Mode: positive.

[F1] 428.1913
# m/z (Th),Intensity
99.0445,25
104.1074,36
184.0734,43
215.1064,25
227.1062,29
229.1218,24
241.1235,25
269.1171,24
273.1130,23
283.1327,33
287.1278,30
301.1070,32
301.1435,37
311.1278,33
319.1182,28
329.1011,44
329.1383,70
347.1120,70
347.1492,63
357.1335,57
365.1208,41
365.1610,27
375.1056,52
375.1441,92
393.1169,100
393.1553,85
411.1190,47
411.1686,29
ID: Mass differences fit H2O + NH3 to 393.1553. Low-mass fragments fit 104.1074 C5H14NO+, 99.0445 C5H7O2+. Often a marker: 104.1074 (choline); isomers are possible. Retention 238 s.

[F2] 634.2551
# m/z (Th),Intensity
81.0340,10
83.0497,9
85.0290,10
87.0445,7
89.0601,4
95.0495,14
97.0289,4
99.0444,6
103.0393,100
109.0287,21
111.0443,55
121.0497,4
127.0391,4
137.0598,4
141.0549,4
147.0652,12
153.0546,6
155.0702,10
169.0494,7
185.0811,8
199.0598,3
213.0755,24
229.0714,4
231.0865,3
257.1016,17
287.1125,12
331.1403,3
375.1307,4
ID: Ranked ion formulas (unconfirmed): C24H44NO18+ (100% of fragment height). Assuming C24H44NO18+: fragment formulas: 111.0443 C6H7O2+, 103.0393 C4H7O3+. Retention 235 s.

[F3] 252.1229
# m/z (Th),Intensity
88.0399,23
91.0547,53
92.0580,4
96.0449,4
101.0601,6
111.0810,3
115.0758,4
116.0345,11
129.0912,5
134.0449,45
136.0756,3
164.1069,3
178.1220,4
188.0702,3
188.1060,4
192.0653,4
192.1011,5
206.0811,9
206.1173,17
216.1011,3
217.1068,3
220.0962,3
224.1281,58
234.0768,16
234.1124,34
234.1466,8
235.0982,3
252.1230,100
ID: Likely 2-[[(2R)-1-phenylpropan-2-yl]amino]butanedioic acid, CC(Cc1ccccc1)NC(CC(=O)O)C(=O)O (C13H17NO4, [M+H]+). Class: Carboxylic acids and derivatives. Estimated probability 0.75. Retention 222 s.
Possible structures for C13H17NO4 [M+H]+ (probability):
2-[[(2R)-1-phenylpropan-2-yl]amino]butanedioic acid, CC(Cc1ccccc1)NC(CC(=O)O)C(=O)O 0.75
2-(3-phenylpropylamino)butanedioic acid, O=C(O)CC(NCCCc1ccccc1)C(=O)O 0.05
other 0.20

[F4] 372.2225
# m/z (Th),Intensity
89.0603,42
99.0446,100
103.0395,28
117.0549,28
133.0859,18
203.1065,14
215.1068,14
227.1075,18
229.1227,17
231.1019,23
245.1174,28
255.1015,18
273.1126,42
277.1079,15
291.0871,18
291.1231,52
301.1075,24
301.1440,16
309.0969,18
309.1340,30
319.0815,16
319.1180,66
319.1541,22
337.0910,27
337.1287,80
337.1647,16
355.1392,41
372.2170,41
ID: Fragment formulas: 99.0446 C5H7O2+, 89.0603 C4H9O2+. Likely formula C15H30O9 ([M+NH4]+, ion C15H34NO9+). Much of the strong signal is not assigned to this ion. Retention 218 s.

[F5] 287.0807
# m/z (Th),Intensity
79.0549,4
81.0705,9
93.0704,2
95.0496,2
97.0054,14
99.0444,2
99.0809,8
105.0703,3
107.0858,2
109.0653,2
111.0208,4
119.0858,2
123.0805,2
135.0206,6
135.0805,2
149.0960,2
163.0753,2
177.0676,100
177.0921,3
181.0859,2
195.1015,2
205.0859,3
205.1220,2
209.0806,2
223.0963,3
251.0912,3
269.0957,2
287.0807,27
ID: Likely CCC1(COP(C)(=O)OC)COP(C)(=O)OC1 (C9H20O6P2, [M+H]+). Class: Organooxygen compounds. Estimated probability 0.75. Retention 215 s.
Possible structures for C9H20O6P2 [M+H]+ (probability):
CCC1(COP(C)(=O)OC)COP(C)(=O)OC1 0.75
other 0.25

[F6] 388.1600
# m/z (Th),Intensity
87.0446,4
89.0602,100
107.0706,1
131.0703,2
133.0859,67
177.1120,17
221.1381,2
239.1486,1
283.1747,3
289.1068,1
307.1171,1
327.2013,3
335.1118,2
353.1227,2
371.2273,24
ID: Fragment formulas: 177.1120 C8H17O4+, 133.0859 C6H13O3+, 89.0602 C4H9O2+, 87.0446 C4H7O2+. Likely formula C17H22O9 ([M+NH4]+, ion C17H26NO9+). Estimated probability 0.87. Retention 204 s.

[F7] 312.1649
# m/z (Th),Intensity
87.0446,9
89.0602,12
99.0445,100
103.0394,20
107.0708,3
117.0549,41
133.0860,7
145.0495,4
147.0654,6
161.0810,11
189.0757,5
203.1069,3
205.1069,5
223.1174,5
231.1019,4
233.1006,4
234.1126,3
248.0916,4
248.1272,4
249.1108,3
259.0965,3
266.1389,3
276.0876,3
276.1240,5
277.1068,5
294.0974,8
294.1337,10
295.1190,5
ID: Tentative composition C12H26NO8+. The call may need more than this one scan. Estimated probability 0.79. Retention 218 s.

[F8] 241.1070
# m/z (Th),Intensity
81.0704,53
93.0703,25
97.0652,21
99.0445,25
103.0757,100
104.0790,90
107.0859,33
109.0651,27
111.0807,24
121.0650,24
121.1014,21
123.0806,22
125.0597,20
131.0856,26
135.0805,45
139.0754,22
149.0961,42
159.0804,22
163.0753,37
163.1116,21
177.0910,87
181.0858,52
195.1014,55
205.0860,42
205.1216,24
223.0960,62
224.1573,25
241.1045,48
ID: Likely formula C12H16O5 ([M+H]+, ion C12H17O5+). Estimated probability 0.88. Retention 224 s.

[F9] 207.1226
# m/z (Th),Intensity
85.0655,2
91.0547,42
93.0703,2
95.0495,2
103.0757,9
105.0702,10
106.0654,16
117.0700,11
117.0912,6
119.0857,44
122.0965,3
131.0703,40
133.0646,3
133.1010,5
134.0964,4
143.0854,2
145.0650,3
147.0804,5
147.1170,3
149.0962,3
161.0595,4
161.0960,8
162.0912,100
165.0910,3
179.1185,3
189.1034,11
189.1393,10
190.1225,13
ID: Tentative composition C9H19O5+. A better scan would help confirm this. Retention 201 s.

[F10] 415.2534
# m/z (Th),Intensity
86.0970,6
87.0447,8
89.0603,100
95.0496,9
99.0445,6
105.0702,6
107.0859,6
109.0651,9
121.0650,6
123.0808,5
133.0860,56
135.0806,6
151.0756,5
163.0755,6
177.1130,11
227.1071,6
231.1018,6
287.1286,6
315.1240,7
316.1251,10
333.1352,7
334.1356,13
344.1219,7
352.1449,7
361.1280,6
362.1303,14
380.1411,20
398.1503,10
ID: Likely Nonaethylene glycol, OCCOCCOCCOCCOCCOCCOCCOCCOCCO (C18H38O10, [M+H]+). Estimated probability 0.83. Retention 232 s.
Possible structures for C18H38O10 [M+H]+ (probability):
Nonaethylene glycol, OCCOCCOCCOCCOCCOCCOCCOCCOCCO 0.83
other 0.17

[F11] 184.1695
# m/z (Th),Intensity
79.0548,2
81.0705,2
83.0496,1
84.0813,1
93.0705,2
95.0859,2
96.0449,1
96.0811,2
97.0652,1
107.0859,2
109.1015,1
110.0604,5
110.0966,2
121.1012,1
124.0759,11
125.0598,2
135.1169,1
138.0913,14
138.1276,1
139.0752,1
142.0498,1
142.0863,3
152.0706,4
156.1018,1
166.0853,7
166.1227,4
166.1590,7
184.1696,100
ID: Likely formula C11H21NO ([M+H]+, ion C11H22NO+). Retention 211 s.

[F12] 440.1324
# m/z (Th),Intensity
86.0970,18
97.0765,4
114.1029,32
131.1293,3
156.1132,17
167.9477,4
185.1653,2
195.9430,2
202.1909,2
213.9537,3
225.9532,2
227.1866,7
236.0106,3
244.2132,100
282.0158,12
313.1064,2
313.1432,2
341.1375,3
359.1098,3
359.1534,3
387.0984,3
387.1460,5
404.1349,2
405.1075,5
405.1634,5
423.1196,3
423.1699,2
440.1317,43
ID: Low-mass fragments fit 156.1132 C7H14N3O+, 114.1029 C5H12N3+, 86.0970 C5H12N+. Often a marker: 86.0970 (leucine or isoleucine immonium); isomers are possible. Retention 226 s.

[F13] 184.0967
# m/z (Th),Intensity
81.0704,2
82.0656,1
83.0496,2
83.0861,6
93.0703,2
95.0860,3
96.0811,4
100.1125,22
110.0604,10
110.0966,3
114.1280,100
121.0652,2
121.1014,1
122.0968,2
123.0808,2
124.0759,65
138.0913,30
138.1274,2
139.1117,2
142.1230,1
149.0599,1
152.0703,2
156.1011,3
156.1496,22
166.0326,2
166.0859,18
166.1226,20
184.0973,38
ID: Fragments: 166.0859 C9H12NO2+, 138.0913 C8H12NO+, 124.0759 C7H10NO+, 110.0604 C6H8NO+, 100.1125 C6H14N+, 83.0861 C6H11+. The ion is C9H14NO3+. Estimated probability 1.00. Retention 241 s.

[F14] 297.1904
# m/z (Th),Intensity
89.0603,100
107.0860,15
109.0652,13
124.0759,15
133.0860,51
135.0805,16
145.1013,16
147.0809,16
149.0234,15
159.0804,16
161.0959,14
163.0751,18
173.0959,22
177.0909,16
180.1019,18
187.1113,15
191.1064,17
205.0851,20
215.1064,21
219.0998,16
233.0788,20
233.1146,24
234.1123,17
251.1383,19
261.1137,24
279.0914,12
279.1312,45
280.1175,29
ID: Low-mass fragments fit 133.0860 C6H13O3+, 124.0759 C7H10NO+, 89.0603 C4H9O2+. Often a marker: 133.0860 (polyethylene glycol unit), 89.0603 (polyethylene glycol unit); isomers are possible. Retention 205 s.

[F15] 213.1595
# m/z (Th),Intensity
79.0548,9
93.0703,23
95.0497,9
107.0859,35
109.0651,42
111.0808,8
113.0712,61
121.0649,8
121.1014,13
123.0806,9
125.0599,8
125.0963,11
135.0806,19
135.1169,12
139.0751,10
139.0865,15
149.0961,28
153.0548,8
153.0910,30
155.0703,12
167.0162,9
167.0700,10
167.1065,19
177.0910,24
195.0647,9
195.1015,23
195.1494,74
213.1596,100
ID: Likely formula C11H20N2O2 ([M+H]+, ion C11H21N2O2+). Estimated probability 0.84. Retention 232 s.
Possible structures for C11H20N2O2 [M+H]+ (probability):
4-methyl-5-(6-oxoheptyl)imidazolidin-2-one, CC(=O)CCCCCC1NC(=O)NC1C 0.18
other 0.82

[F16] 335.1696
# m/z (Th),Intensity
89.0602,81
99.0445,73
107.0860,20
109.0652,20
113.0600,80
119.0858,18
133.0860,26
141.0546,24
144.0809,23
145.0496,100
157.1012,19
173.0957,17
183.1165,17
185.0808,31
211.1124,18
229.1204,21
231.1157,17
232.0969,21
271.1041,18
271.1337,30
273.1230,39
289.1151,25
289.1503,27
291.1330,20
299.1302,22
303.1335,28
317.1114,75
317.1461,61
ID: Fragments: 145.0496 C6H9O4+, 89.0602 C4H9O2+. Tentative composition C15H27O8+. Possibly formed in the source. Estimated probability 0.72. Retention 241 s.

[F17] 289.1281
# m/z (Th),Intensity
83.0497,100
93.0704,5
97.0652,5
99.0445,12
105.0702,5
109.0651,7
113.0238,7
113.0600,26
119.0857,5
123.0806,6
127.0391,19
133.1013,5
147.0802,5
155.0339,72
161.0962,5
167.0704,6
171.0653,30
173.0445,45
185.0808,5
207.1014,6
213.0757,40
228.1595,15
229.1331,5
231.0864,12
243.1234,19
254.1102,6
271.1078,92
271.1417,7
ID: Mass differences fit CH2O2 to 243.1234. Low-mass fragments fit 173.0445 C7H9O5+, 155.0339 C7H7O4+, 83.0497 C5H7O+. Retention 221 s.

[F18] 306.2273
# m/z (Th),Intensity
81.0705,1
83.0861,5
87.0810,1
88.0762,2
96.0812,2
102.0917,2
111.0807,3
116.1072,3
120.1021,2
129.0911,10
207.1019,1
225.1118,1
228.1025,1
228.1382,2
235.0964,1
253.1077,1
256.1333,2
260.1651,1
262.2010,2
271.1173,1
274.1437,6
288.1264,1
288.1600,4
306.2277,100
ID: Low-mass fragments fit 129.0911 C7H13O2+, 116.1072 C6H14NO+, 83.0861 C6H11+. Retention 209 s.

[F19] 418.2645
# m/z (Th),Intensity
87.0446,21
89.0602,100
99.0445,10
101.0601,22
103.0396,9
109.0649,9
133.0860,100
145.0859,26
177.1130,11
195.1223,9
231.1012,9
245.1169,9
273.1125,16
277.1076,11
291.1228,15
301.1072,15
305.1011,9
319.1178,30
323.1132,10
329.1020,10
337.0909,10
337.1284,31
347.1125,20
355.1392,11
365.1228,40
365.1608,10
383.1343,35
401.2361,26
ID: Low-mass fragments fit 145.0859 C7H13O3+, 133.0860 C6H13O3+, 89.0602 C4H9O2+. Often a marker: 133.0860 (polyethylene glycol unit), 89.0602 (polyethylene glycol unit); isomers are possible. Retention 201 s.

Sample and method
Source given for the study: environmental samples
Acquired on: Q Exactive
Method: C18 reverse phase, Q Exactive
Extract: solid phase extraction (PPL), methanol elution
Depth (m): 11
Setting: nearshore
Material: seawater dissolved organic matter
Study: DOM samples from Aruba 2019
